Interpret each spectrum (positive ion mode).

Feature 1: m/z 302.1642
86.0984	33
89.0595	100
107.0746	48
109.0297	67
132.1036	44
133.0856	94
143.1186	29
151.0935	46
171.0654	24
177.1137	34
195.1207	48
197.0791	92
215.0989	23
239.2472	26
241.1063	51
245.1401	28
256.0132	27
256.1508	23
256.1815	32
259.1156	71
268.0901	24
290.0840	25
Small ions: 132.1036 C6H14NO2+, 89.0595 C4H9O2+, 86.0984 C5H12N+. Commonly read as 89.0595 (polyethylene glycol unit), 86.0984 (leucine or isoleucine immonium), though other structures fit. tR 2.7 min.

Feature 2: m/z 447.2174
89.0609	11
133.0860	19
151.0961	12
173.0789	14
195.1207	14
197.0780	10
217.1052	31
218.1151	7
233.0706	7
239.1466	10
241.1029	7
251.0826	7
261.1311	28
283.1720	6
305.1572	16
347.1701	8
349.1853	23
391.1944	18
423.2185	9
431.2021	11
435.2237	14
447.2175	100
Small ions: 89.0609 C4H9O2+. Commonly read as 89.0609 (polyethylene glycol unit), though other structures fit. tR 3.1 min.

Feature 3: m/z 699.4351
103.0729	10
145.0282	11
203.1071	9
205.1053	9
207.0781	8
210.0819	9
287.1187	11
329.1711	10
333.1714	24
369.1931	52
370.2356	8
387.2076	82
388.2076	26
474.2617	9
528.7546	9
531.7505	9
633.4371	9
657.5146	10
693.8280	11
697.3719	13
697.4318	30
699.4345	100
No annotation. tR 4.2 min.

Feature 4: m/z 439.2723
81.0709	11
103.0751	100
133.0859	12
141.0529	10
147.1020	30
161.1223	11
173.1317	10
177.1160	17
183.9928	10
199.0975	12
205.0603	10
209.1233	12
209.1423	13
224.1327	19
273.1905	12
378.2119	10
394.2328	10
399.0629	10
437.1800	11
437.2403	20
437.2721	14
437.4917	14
Small ions: 81.0709 C6H9+. tR 4.2 min.

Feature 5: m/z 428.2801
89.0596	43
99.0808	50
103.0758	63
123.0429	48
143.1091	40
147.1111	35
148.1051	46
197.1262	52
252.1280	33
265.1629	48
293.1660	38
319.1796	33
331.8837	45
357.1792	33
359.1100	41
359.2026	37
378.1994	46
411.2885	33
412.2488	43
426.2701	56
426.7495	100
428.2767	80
Small ions: 147.1111 C6H15N2O2+, 89.0596 C4H9O2+. Commonly read as 89.0596 (polyethylene glycol unit), though other structures fit. tR 4.2 min.

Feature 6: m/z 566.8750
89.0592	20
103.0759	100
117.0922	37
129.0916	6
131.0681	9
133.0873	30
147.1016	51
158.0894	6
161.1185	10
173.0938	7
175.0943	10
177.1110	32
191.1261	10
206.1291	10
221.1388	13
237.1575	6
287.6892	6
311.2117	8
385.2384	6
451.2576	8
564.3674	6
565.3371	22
Small ions: 89.0592 C4H9O2+. Commonly read as 89.0592 (polyethylene glycol unit), though other structures fit. tR 4.5 min.

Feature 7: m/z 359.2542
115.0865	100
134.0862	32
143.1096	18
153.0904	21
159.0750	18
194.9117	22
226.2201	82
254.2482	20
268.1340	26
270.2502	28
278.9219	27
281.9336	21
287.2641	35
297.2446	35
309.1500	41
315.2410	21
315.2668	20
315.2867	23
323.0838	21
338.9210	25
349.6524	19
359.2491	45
Losses from the precursor: CO2 to 315.2668. Small ions: 115.0865 C5H11N2O+. tR 4.8 min.

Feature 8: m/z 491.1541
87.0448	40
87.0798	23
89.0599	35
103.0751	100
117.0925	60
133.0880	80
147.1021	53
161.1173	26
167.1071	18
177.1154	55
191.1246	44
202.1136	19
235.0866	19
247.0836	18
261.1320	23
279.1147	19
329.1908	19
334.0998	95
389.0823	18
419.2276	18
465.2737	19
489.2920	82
Small ions: 89.0599 C4H9O2+, 87.0448 C4H7O2+. Commonly read as 89.0599 (polyethylene glycol unit), though other structures fit. tR 5.4 min.

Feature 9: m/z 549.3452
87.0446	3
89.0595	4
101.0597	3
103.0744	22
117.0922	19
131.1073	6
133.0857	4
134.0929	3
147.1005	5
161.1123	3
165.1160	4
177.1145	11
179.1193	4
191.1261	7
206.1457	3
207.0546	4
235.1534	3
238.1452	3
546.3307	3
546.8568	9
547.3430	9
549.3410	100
Small ions: 89.0595 C4H9O2+, 87.0446 C4H7O2+. Commonly read as 89.0595 (polyethylene glycol unit), though other structures fit. tR 5.6 min.

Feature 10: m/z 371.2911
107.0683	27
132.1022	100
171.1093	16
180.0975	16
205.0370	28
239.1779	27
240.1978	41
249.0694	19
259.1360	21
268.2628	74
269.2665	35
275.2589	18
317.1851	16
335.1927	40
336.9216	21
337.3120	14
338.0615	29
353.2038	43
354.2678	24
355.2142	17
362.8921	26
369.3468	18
Ion formula probably C20H39N2O4+. tR 5.9 min.

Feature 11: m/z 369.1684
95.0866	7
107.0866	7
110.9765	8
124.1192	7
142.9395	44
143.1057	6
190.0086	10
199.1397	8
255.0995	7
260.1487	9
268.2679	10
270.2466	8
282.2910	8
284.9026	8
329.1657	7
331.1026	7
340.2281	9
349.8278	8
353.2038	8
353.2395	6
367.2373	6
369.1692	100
Small ions: 107.0866 C8H11+, 95.0866 C7H11+. tR 6.0 min.

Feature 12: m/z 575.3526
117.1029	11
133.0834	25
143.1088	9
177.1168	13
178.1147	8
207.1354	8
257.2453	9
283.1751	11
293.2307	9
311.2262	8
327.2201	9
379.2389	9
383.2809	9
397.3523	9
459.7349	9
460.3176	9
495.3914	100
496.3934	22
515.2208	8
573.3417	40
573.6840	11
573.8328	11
Ion formula probably C26H55O11S+. This ion alone may not settle the call. tR 6.3 min.

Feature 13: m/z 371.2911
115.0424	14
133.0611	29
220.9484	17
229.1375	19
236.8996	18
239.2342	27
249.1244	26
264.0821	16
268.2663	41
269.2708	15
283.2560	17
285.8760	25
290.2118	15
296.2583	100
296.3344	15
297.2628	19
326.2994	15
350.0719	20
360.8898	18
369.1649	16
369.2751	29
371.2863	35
Ion formula probably C20H39N2O4+. tR 6.4 min.

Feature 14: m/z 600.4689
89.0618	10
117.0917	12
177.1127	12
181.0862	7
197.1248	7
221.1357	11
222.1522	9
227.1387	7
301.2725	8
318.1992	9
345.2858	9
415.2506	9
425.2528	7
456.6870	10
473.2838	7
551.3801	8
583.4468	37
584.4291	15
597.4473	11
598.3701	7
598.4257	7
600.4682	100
Ion formula probably C30H66NO10+. This scan alone may not settle the call. tR 6.6 min.

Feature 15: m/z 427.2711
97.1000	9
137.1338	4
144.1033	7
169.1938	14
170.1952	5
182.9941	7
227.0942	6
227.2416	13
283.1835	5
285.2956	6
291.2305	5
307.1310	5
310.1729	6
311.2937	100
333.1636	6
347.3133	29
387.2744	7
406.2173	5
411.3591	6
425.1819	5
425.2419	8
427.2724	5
Ion formula probably C20H43O7S+. This scan alone may not settle the call. Some main peaks are unassigned, so the spectrum may be mixed. tR 6.7 min.

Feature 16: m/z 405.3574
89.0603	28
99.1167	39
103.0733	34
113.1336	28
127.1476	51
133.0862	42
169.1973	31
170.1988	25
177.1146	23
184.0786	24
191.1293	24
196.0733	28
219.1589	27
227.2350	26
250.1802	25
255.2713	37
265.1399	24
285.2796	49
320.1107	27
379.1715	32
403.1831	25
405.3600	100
Tentative formulas, best first: C23H49O5+ 0.30. Small ions: 127.1476 C9H19+, 113.1336 C8H17+, 99.1167 C7H15+, 89.0603 C4H9O2+. Commonly read as 89.0603 (polyethylene glycol unit), though other structures fit. tR 7.7 min.

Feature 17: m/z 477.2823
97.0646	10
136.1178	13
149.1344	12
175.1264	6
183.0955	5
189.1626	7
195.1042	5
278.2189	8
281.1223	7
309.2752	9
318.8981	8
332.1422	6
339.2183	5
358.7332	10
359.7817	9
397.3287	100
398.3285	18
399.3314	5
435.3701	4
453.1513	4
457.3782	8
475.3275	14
Losses from the precursor: SO3 to 397.3287. Small ions: 149.1344 C11H17+. tR 7.8 min.

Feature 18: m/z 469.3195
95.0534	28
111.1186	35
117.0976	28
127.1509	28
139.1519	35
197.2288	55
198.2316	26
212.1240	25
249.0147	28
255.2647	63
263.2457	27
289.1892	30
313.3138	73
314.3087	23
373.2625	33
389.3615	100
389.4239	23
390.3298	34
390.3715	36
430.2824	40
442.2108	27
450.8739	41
Losses from the precursor: SO3 to 389.3615. Small ions: 111.1186 C8H15+. tR 8.0 min.

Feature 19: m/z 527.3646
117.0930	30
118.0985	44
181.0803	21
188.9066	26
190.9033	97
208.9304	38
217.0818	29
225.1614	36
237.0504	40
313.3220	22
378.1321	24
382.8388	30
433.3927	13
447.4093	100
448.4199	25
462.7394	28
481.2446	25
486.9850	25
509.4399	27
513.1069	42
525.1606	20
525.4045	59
Losses from the precursor: SO3 to 447.4093. Small ions: 118.0985 C4H12N3O+, 117.0930 C6H13O2+. tR 8.7 min.

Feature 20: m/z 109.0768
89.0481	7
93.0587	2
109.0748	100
Ion formula probably C6H9N2+. May be an in-source fragment. tR 9.8 min.

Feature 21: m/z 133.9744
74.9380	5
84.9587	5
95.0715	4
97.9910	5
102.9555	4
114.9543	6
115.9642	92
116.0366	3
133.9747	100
Reads as inorganic or metal-containing ion. tR 10.0 min.

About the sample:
Sample origin: Homo sapiens
Acquired on: maXis
Clinical group: healthy
Method: C18 reverse phase, ESI positive, maXis
Material: facial skin swab
Extract: ethanol-water 1:1
Data set: Shiseido skin samples
MassIVE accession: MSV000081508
